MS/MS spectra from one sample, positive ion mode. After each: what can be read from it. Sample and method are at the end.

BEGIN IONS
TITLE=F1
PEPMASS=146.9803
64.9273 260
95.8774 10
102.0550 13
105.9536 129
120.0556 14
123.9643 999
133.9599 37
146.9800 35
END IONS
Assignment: Reads as magnesium adduct ion (MgC2H4N2O2Cl+). RT = 174 s CE 40.

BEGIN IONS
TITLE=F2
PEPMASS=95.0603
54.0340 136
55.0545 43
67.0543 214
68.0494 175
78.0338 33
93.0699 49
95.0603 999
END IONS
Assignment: Ion formula C5H7N2+; adduct and structure open. RT = 175 s CE 40.
Peaks: 95.0603 = C5H7N2+ precursor; 78.0338 = C5H4N+; 68.0494 = C4H6N+; 55.0545 = C4H7+; 54.0340 = C3H4N+

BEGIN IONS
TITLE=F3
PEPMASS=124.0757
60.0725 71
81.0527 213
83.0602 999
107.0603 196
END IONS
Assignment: Ion formula probably C7H10NO+. May be an in-source fragment. The spectrum may be mixed. RT = 176 s CE 40.

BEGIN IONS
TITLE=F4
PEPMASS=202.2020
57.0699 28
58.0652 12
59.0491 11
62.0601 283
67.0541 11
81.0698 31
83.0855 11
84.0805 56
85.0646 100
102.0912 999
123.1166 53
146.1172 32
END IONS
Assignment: Unknown. The spectrum may be mixed. RT = 176 s CE 40.

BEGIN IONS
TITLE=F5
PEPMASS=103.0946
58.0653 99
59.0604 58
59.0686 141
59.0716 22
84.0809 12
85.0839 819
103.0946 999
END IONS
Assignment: Ion formula C5H12NO+; adduct and structure open. The selected precursor is its M+1 isotope peak. The spectrum may be mixed. RT = 176 s CE 40.

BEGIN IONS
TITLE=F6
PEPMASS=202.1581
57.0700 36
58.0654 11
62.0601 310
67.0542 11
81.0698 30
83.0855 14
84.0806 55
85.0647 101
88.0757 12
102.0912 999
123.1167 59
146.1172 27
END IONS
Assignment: Low-mass fragments fit 123.1167 C9H15+, 84.0806 C5H10N+. The spectrum may be mixed. RT = 177 s CE 40.

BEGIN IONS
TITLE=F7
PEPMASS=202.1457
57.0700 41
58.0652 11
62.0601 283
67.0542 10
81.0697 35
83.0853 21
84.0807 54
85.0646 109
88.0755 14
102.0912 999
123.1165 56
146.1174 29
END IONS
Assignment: Low-mass fragments fit 123.1165 C9H15+, 62.0601 C2H8NO+. The spectrum may be mixed. RT = 177 s CE 40.

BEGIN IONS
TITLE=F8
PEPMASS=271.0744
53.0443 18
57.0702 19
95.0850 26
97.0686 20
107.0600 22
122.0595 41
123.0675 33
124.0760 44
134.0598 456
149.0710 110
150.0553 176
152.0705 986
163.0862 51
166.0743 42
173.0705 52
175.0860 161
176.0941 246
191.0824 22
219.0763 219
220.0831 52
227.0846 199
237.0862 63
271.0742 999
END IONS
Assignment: Tentatively Cc1ncc(CO)c(C2NC(C(=O)O)CS2)c1O (C11H14N2O4S, [M+H]+). RT = 179 s CE 40.
Peaks: 271.0742 = C11H15N2O4S+ precursor; 237.0862 = C11H13N2O4+; 227.0846 = C10H15N2O2S+; 219.0763 = C11H11N2O3+; 176.0941 = C10H12N2O+•; 175.0860 = C10H11N2O+; 173.0705 = C10H9N2O+; 163.0862 = C9H11N2O+; 152.0705 = C8H10NO2+; 150.0553 = C8H8NO2+; 149.0710 = C8H9N2O+; 134.0598 = C8H8NO+; 124.0760 = C7H10NO+; 122.0595 = C7H8NO+
Chance of each structure for C11H14N2O4S [M+H]+: Cc1ncc(CO)c(C2NC(C(=O)O)CS2)c1O 0.56; Cc1ncc(CO)c(C=NC(CS)C(=O)O)c1O (in silico) 0.07; something else 0.37

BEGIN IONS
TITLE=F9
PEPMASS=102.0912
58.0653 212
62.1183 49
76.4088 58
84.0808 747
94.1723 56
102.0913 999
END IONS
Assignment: Ion formula C5H12NO+; adduct and structure open. RT = 180 s CE 40.
Peaks: 102.0913 = C5H12NO+ precursor; 84.0808 = C5H10N+; 58.0653 = C3H8N+

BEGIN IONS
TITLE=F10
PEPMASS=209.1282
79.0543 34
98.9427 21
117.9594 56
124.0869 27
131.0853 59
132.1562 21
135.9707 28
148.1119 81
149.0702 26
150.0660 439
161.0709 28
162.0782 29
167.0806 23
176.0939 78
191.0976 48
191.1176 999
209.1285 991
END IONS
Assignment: Mass differences fit H2O to 191.1176. Low-mass fragments fit 148.1119 C10H14N+, 131.0853 C10H11+. RT = 186 s CE 40.

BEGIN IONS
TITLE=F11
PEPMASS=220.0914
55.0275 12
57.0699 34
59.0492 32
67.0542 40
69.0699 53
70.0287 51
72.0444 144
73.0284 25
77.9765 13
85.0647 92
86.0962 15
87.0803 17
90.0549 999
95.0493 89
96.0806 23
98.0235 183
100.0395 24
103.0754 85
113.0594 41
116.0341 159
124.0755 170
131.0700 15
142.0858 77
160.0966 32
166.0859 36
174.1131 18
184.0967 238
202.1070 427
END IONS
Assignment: Low-mass fragments fit 142.0858 C7H12NO2+, 116.0341 C4H6NO3+, 98.0235 C4H4NO2+, 90.0549 C3H8NO2+, 72.0444 C3H6NO+, 70.0287 C3H4NO+. The spectrum may be mixed. RT = 188 s CE 40.

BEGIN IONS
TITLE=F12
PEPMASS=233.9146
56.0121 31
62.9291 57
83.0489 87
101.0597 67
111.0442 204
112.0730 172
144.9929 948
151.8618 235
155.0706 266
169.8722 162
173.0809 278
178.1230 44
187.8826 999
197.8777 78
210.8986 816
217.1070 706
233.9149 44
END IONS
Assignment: No annotation. The spectrum may be mixed. RT = 188 s CE 40.

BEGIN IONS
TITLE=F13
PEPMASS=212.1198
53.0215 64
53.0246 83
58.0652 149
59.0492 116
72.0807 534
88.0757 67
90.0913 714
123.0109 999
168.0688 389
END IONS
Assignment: Low-mass fragments fit 72.0807 C4H10N+, 58.0652 C3H8N+. The spectrum may be mixed. RT = 189 s CE 40.

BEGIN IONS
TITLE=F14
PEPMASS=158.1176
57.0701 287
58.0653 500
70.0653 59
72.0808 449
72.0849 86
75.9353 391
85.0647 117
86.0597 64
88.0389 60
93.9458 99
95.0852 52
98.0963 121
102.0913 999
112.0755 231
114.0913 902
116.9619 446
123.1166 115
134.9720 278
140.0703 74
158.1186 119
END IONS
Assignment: C8H16NO2+; most likely C8H15NO2 as [M+H]+. No structure assigned. The spectrum may be mixed. RT = 190 s CE 40.
Peaks: 158.1186 = C8H16NO2+ precursor; 114.0913 = C6H12NO+; 112.0755 = C6H10NO+; 102.0913 = C5H12NO+; 98.0963 = C6H12N+; 95.0852 = C7H11+; 88.0389 = C3H6NO2+; 86.0597 = C4H8NO+; 85.0647 = C5H9O+; 72.0808 = C4H10N+; 70.0653 = C4H8N+; 58.0653 = C3H8N+; 57.0701 = C4H9+

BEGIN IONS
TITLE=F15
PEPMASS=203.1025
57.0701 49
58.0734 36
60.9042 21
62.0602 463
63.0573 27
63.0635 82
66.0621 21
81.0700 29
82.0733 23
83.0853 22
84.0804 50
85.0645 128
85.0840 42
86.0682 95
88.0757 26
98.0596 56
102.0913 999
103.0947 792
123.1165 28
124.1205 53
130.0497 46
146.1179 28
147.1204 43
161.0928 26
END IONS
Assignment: Ion formula probably C8H15N2O4+. The spectrum may be mixed. RT = 192 s CE 40.
Peaks: 130.0497 = C5H8NO3+; 102.0913 = C5H12NO+; 98.0596 = C5H8NO+; 85.0645 = C5H9O+; 84.0804 = C5H10N+; 62.0602 = C2H8NO+; 57.0701 = C4H9+

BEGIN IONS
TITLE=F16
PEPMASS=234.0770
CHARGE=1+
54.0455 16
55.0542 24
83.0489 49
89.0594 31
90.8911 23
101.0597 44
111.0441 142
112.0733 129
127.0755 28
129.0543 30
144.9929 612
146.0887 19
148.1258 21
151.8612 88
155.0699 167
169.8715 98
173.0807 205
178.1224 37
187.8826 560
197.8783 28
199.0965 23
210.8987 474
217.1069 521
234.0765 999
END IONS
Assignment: C7H17NNaO4S+; most likely C7H17NO4S as [M+Na]+. No structure assigned. RT = 193 s CE 40.

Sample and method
Mass spectrometer: Thermo Q Exactive HF-X Orbitrap
Method: data-dependent MS/MS, positive mode
Run type: pooled QC
Sample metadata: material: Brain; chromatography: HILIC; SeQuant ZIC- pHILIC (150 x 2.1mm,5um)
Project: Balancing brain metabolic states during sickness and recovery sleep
